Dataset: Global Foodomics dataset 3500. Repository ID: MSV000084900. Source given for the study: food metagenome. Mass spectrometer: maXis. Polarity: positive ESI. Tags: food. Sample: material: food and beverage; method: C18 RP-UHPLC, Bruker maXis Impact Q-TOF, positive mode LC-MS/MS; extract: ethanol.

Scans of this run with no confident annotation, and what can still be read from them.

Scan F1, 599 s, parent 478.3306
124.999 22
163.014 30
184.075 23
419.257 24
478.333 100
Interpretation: Precursor loses C3H9N to 419.257. The ion is C24H49NO6P+.

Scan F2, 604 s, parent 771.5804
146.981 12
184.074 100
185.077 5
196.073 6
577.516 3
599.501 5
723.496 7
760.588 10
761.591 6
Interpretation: Ion formula probably C46H80N2O5P+. This ion alone may not settle the call. (p = 0.52)

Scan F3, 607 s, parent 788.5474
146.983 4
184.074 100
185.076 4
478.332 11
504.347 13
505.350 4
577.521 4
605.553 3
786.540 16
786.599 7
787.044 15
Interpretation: A weak lead: PC 34:3;O2, C42H78NO10P, [M+H]+. (p = 0.62)

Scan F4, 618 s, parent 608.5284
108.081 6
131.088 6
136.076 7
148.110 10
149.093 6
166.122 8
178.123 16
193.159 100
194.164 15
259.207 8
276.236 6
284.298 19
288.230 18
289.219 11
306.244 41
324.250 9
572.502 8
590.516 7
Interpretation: Low-mass fragments fit 108.081 C7H10N+. Tentative formulas, best first: C37H70NO5+ 0.72.

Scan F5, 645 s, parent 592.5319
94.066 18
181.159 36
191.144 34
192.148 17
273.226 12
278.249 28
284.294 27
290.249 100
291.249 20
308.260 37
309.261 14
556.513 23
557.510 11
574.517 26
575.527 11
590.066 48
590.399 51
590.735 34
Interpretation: Precursor loses 2 H2O to 556.513. A weak lead: Cer 37:3;O3, C37H69NO4, [M+H]+. (p = 0.72)

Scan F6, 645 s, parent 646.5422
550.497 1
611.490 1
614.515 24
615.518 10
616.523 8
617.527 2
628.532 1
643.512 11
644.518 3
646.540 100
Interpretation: Reads as inorganic or metal-containing ion. (p = 0.80)

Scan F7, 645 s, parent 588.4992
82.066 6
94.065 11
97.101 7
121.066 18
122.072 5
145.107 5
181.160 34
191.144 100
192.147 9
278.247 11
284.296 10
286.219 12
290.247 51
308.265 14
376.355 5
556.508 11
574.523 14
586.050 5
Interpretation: Likely the lipid Cer 35:2;O3 (C35H67NO4, [M+Na]+). This ion alone may not settle the call. (p = 0.70)

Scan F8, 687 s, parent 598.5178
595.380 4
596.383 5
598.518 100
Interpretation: The ion is C37H69NNaO3+. This ion alone may not settle the call.

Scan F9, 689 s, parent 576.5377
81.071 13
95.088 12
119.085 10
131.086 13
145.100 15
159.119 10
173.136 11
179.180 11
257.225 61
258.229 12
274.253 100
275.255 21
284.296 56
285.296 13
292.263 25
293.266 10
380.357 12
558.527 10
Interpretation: Precursor loses H2O to 558.527. Low-mass fragments fit 131.086 C10H11+.

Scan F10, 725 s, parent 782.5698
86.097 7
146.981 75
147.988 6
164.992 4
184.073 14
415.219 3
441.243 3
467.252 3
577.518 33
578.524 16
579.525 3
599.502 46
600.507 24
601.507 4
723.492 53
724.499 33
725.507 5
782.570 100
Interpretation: The ion is C42H82NNaO8P+. Likely class: Glycerophospholipids. (p = 1.00)

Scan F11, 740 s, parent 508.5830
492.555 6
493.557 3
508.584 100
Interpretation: Ion formula probably C35H74N+. A better scan would help confirm this.

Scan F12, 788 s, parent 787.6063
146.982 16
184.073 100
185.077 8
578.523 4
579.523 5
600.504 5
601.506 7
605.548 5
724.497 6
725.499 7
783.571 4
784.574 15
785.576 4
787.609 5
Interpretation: The ion is C44H85NO8P+. Likely class: Glycerophospholipids. What was isolated is the M+1 isotope of that ion. (p = 0.94)
